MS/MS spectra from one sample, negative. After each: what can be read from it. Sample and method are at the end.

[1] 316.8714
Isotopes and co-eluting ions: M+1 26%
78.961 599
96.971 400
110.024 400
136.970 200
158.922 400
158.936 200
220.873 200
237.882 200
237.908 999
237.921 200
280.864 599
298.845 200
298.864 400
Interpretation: Reads as inorganic or metal-containing ion. Retention time: 487 s.

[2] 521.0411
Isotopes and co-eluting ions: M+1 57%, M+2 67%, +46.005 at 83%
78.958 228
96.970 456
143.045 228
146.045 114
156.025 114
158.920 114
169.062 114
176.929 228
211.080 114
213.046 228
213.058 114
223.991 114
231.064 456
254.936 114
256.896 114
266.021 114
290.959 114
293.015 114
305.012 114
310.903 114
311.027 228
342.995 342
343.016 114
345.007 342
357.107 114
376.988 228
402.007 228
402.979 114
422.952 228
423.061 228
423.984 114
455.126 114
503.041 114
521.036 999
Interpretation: Losses from the precursor: H3PO4 to 423.061, C6H8O6 to 345.007. By mass alone: 143.045 C5H7N2O3-. Retention time: 487 s.

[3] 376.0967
71.012 29
78.960 87
84.050 29
86.026 58 C3H4NO2-
96.009 244 C4H2NO2-
96.965 58
99.058 29
100.042 29
101.029 29
101.073 29
109.041 87 C5H5N2O-
111.007 58
113.037 87 C4H5N2O2-
114.020 87 C4H4NO3-
115.002 145
124.039 29
127.048 442
128.033 256
131.040 29
132.026 116
138.058 58
145.062 999 C5H9N2O3-
146.049 29
167.040 29
168.032 87 C7H6NO4-
171.056 29
179.048 29
181.059 58
199.080 58
212.018 58
224.074 58
242.073 87
243.053 58 C10H11O7- (loss of C3H7N3O3)
243.066 87
340.079 58 C13H14N3O8- (loss of 2 H2O)
358.087 58 C13H16N3O9- (loss of H2O)
Interpretation: Ion C13H18N3O10-, likely [M-H]- of C13H19N3O10; structure open. This scan alone may not settle the call. Retention time: 488 s.
Chance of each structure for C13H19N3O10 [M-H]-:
- Glu-Asp-Asp, NC(CCC(=O)O)C(=O)NC(CC(=O)O)C(=O)NC(CC(=O)O)C(=O)O, p=17%
- NC(CCC(=O)NC(CC(=O)O)C(=O)NC(CC(=O)O)C(=O)O)C(=O)O (in silico), p=14%
- other, p=69%

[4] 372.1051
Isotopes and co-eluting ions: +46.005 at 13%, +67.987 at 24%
78.957 999
96.970 999
127.051 999 C5H7N2O2-
128.030 999
145.059 500
146.045 500 C5H8NO4-
212.138 500
238.084 500 C10H12N3O4- (loss of C4H6O5)
243.042 999 C12H7N2O4- (loss of C2H11NO5)
256.129 999 C11H18N3O4- (loss of C3O5)
Interpretation: Ion formula probably C14H18N3O9-. This ion alone may not settle the call. Retention time: 488 s.

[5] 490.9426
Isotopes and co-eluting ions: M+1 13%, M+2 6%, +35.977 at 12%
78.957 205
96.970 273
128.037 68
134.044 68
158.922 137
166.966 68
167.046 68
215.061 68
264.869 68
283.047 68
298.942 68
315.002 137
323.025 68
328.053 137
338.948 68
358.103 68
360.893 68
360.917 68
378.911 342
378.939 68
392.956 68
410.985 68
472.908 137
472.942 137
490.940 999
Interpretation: Reads as inorganic or metal-containing ion. Retention time: 488 s.

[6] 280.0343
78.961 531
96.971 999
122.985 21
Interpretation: Reads as inorganic or metal-containing ion. Retention time: 490 s.

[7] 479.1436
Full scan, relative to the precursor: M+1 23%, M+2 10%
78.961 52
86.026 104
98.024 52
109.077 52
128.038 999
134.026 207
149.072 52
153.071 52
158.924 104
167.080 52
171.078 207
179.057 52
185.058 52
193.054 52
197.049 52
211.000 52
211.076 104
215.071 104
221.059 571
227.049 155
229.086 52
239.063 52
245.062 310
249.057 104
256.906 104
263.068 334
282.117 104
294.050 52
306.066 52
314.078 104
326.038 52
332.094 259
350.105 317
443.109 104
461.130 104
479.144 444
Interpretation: By mass alone: 109.077 C6H9N2-, 86.026 C3H4NO2-. Retention time: 490 s.

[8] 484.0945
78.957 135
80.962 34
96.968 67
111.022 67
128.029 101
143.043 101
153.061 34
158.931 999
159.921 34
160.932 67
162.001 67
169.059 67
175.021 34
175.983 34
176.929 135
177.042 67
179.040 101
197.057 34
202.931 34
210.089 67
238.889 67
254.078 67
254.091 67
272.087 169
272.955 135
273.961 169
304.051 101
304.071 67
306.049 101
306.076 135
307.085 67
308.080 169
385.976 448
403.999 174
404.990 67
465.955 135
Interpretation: Reads as inorganic or metal-containing ion. This scan alone may not settle the call. The spectrum may be mixed. Retention time: 492 s.

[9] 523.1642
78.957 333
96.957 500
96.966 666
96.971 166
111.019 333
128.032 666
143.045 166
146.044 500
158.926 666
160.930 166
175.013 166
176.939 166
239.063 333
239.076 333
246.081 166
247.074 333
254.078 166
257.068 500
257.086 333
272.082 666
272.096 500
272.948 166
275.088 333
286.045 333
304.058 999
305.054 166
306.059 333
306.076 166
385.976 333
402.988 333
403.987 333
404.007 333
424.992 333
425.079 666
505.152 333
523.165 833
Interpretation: Losses from the precursor: H2O to 505.152. By mass alone: 143.045 C5H7N2O3-, 111.019 C4H3N2O2-. Retention time: 492 s.

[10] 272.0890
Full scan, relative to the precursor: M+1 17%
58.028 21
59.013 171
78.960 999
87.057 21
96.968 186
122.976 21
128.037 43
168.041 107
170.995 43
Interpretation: By mass alone: 59.013 C2H3O2-. Tentative formulas, best first: C8H19NO7P- (score 0.36, explains 68%). Retention time: 492 s.

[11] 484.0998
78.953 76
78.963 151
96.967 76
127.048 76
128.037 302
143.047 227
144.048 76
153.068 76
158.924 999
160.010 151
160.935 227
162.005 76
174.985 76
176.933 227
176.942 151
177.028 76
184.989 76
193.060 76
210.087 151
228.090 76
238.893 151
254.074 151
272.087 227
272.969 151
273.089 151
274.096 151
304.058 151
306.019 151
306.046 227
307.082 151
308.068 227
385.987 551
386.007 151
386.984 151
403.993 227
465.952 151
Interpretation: Reads as inorganic or metal-containing ion. This scan alone may not settle the call. The spectrum may be mixed. Retention time: 492 s.

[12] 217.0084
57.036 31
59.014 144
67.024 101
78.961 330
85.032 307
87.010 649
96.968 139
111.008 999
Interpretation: Unassigned. Retention time: 494 s.

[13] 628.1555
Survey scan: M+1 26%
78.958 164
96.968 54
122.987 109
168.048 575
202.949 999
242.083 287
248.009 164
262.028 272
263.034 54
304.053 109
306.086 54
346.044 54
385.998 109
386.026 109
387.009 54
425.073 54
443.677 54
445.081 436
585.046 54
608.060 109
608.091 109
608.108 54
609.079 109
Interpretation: Losses from the precursor: C12H20O10 to 304.053. Tentative formulas, best first: C23H36NO15P2- (score 0.50, explains 82%). If right, neutral C23H37NO15P2, [M-H]-. Assuming C23H36NO15P2-: fragments: 248.009 C4H12NO7P2-, 242.083 C14H12NO3-, 96.968 H2O4P-, 78.958 O3P-. Retention time: 494 s.

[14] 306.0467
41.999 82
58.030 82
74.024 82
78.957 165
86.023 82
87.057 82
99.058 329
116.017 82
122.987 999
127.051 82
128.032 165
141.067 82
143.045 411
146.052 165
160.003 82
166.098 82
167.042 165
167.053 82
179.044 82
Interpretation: By mass alone: 143.045 C5H7N2O3-, 99.058 C4H7N2O-, 87.057 C3H7N2O-, 74.024 C2H4NO2-, 58.030 C2H4NO-. Retention time: 496 s.

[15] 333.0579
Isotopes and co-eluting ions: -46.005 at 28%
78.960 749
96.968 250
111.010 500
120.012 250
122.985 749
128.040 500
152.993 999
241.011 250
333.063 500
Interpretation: Losses from the precursor: C6H12O6 to 152.993. By mass alone: 111.010 C5H3O3-. Retention time: 496 s.

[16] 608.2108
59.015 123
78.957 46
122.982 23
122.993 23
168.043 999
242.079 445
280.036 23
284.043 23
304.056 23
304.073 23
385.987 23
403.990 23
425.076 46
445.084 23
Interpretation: Tentative formulas, best first: C32H34NO11- (score 0.23, explains 76%). Retention time: 498 s.

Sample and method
Organism: Homo sapiens
Acquired on: ABI Sciex 6600 TripleTOF
Study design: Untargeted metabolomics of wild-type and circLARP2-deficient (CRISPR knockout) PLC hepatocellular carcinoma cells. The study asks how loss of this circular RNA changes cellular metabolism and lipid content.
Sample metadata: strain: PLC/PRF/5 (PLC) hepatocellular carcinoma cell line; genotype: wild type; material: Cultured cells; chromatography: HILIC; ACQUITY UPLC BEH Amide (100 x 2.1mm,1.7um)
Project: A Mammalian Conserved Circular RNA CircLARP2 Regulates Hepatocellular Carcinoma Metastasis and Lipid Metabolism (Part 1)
